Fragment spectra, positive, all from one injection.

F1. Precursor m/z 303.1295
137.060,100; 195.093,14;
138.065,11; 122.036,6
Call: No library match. Candidate ion formulas, none certain: C10H23O10+, score 0.23. It comes off at 133 s.

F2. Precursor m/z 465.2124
167.071,100 <C9H11O3+>; 189.090,30;
161.061,23 <C10H9O2+>; 207.101,22;
168.073,9; 181.049,7;
155.071,7 <C8H11O3+>; 161.094,6;
181.087,5 <C10H13O3+>; 149.058,4;
207.067,4 <C11H11O4+>; 137.061,4 <C8H9O2+>;
266.079,4
Call: Best ion formula, uncertain: C24H33O9+. Confidence 0.76. It comes off at 224 s.

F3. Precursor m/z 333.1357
167.071,100 <C9H11O3+ (loss of C9H10O3)>; 137.059,67;
149.058,13; 211.073,9;
183.082,5; 105.033,5;
124.051,5; 243.105,5;
168.075,4
Call: Best ion formula, uncertain: C18H21O6+. This ion alone may not settle the call. Confidence 0.76. It comes off at 159 s.

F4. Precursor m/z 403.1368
206.056,100 <C9H11NaO4+•>; 403.136,65 <precursor>;
207.060,11; 191.031,5
Call: Tentatively COc1cc(C(O)C(CO)Oc2c(OC)cc(CO)cc2OC)ccc1O (C19H24O8, [M+Na]+). Class: Dibenzylbutane lignans. Confidence 0.55. It comes off at 219 s.
Candidates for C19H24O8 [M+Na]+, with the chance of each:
  COc1cc(C(O)C(CO)Oc2c(OC)cc(CO)cc2OC)ccc1O, p=0.55
  other, p=0.45

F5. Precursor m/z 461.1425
205.047,100 <C9H10NaO4+>; 266.077,27 <C11H15NaO6+•>;
461.141,23 <precursor>; 206.050,14;
177.057,6; 223.055,5;
267.077,4
Call: C21H26NaO10+; most likely C21H26O10 as [M+Na]+. No structure assigned. Confidence 0.85. It comes off at 198 s.
Candidates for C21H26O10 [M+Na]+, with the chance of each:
  COc1cc(C(=O)C(CO)Oc2c(OC)cc(C(O)C(O)CO)cc2OC)ccc1O (in silico), p=0.23
  other, p=0.77

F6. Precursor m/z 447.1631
250.082,100 <C11H15NaO5+•>; 447.163,78 <precursor>;
189.053,44 <C9H10NaO3+>; 251.085,16;
219.065,7 <C12H11O4+>; 167.072,6 <C9H11O3+>;
235.060,6 <C12H11O5+>
Call: Tentatively COc1cc(C(O)C(CO)Oc2c(OC)cc(CC(O)CO)cc2OC)ccc1O (C21H28O9, [M+Na]+). Class: Dibenzylbutane lignans. Confidence 0.65. It comes off at 216 s.
Candidates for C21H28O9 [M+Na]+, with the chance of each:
  COc1cc(C(O)C(CO)Oc2c(OC)cc(CC(O)CO)cc2OC)ccc1O, p=0.65
  COc1cc(C(O)C(CO)Oc2c(OC)cc(C(C)O)cc2OC)cc(OC)c1O, p=0.07
  other, p=0.28

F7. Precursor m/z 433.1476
206.056,100 <C9H11NaO4+•>; 433.149,84 <precursor>;
189.092,42 <C12H13O2+>; 161.060,33 <C10H9O2+>;
207.104,22; 137.060,16 <C8H9O2+>;
207.061,12; 302.195,11;
151.077,9; 161.096,9 <C11H13O+>;
191.031,8; 167.071,8 <C9H11O3+>;
330.143,6; 177.093,6 <C11H13O2+>;
249.073,5; 190.094,5;
175.081,5; 149.058,4 <C7H10NaO2+>;
163.076,4 <C10H11O2+>; 162.061,4
Call: Best ion formula, uncertain: C20H26NaO9+. Confidence 0.54. It comes off at 219 s.

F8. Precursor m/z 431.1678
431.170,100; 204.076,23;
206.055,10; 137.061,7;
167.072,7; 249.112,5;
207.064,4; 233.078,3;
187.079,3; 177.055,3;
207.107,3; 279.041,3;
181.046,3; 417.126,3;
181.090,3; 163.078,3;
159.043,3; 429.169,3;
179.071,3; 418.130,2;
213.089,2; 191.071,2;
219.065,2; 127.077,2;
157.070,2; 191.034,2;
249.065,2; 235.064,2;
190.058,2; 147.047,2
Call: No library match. Formula: undetermined. Low-mass fragments fit 167.072 C9H11O3+, 137.061 C8H9O2+, 127.077 C7H11O2+. It comes off at 228 s.

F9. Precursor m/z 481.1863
137.060,100 <C8H9O2+>; 297.113,32 <C18H17O4+ (loss of C9H12O4)>;
265.086,27 <C17H13O3+>; 285.113,20 <C17H17O4+ (loss of C10H12O4)>;
318.193,19; 315.124,11 <C18H19O5+ (loss of C9H10O3)>;
138.064,9; 271.096,8;
298.116,7; 267.100,6;
167.071,6 <C9H11O3+>; 266.090,5;
161.060,5 <C10H9O2+>; 283.095,5;
286.114,4; 253.088,4 <C16H13O3+>
Call: Best ion formula, uncertain: C27H29O8+. Confidence 0.86. It comes off at 208 s.

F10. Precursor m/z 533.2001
533.199,100 <precursor>; 401.158,67 <C20H26NaO7+ (loss of C5H8O4)>;
402.161,19; 204.076,11 <C10H13NaO3+•>;
309.132,6 <C14H22NaO6+>; 209.155,4 <C13H21O2+>;
161.062,3; 163.076,3 <C10H11O2+>;
417.124,3; 335.114,3 <C17H19O7+ (loss of C8H15NaO4)>;
531.186,3
Call: Tentatively COc1cc(CCCO)ccc1OC(CO)C(O)c1ccc(OC2OCC(O)C(O)C2O)c(OC)c1 or a related isomer (C25H34O11, [M+Na]+). Class: Lignan glycosides. Confidence 0.51. It comes off at 222 s.
Candidates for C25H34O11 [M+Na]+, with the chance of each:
  COc1cc(CCCO)ccc1OC(CO)C(O)c1ccc(OC2OCC(O)C(O)C2O)c(OC)c1, p=0.34
  other, p=0.66

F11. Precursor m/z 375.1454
137.060,100 <C8H9O2+>; 167.072,18 <C9H11O3+>;
267.103,18 <C17H15O3+ (loss of C3H8O4)>; 122.038,15 <C7H6O2+•>;
243.090,14; 265.083,13;
175.077,12 <C11H11O2+>; 161.059,10;
282.087,9; 131.046,8;
237.092,8 <C16H13O2+ (loss of C4H10O5)>; 149.058,7;
253.087,7 <C16H13O3+ (loss of C4H10O4)>; 225.093,6 <C15H13O2+ (loss of C5H10O5)>;
285.112,6; 138.061,6;
209.087,6; 277.084,5;
247.074,5; 151.073,5;
235.074,5; 236.089,5;
297.112,5 <C18H17O4+ (loss of C2H6O3)>; 179.089,5;
309.108,5; 179.069,4;
294.093,4; 147.047,4;
267.066,4; 195.078,4;
373.178,4; 191.075,4;
254.092,4; 298.111,4
Call: C20H23O7+; most likely C20H22O7 as [M+H]+. No structure assigned. This scan alone may not settle the call. Confidence 0.82. It comes off at 196 s.

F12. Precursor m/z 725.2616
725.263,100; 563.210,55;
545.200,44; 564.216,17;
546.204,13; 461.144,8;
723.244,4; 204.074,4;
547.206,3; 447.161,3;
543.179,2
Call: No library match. Formula: undetermined. Precursor loses C6H10O5 to 563.210, C6H12O6 to 545.200. It comes off at 215 s.

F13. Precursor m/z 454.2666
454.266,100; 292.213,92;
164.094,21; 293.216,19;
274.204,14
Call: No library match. Formula: undetermined. Precursor loses C6H10O5 to 292.213, C6H12O6 to 274.204. It comes off at 221 s.

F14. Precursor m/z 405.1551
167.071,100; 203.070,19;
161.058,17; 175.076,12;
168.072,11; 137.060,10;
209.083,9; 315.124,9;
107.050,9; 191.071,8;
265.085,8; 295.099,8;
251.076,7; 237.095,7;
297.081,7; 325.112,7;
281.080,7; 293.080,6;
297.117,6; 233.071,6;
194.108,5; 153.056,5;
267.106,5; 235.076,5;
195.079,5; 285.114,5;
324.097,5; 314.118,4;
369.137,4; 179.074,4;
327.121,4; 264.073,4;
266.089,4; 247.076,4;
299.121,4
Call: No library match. Formula: undetermined. Low-mass fragments fit 153.056 C8H9O3+, 107.050 C7H7O+. It comes off at 204 s.

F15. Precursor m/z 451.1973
167.071,100 <C9H11O3+>; 175.076,66 <C11H11O2+>;
301.105,36; 147.046,35;
329.138,30; 347.152,29 <C19H23O6+ (loss of C4H8O3)>;
140.047,28 <C7H8O3+•>; 181.087,28 <C10H13O3+>;
155.071,23 <C8H11O3+>; 137.060,18 <C8H9O2+>;
346.142,18 <C19H22O6+•>; 176.080,16;
123.045,15 <C7H7O2+>; 297.113,15;
205.086,14; 168.073,14;
193.085,13; 149.062,12;
345.137,11 <C19H21O6+ (loss of C4H10O3)>; 179.070,11 <C10H11O3+>;
302.114,10; 269.081,10;
313.114,10; 180.077,9;
239.071,9 <C15H11O3+>; 191.071,9 <C11H11O3+>;
147.081,9 <C10H11O+>; 157.065,8 <C11H9O+>;
163.073,8; 265.085,8;
251.107,8; 315.124,8 <C18H19O5+ (loss of C5H12O4)>;
327.130,7; 311.132,7;
271.096,7; 317.135,7
Call: C23H31O9+; most likely C23H30O9 as [M+H]+. No structure assigned. Confidence 0.90. It comes off at 228 s.

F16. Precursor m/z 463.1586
205.048,100 <C9H10NaO4+>; 463.157,67 <precursor>;
266.078,25 <C11H15NaO6+•>; 206.053,8;
267.085,5 <C11H16NaO6+ (loss of C10H12O4)>
Call: Tentatively COc1cc(C(O)C(CO)Oc2c(OC)cc(C(O)C(O)CO)cc2OC)ccc1O or a related isomer (C21H28O10, [M+Na]+). Confidence 0.52. It comes off at 186 s.
Candidates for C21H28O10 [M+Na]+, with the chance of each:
  COc1cc(C(O)C(CO)Oc2c(OC)cc(C(O)C(O)CO)cc2OC)ccc1O, p=0.47
  other, p=0.53

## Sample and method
Source given for the study: food metagenome
Instrument: maXis
Method: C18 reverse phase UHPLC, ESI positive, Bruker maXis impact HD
Material: Maple_syrup_100_maple
Setting: solid material, frozen
Food category: food_source_plant
Extract: ethanol-water (19:1)
Project: GFOP - Food - Beverage - Data set 1
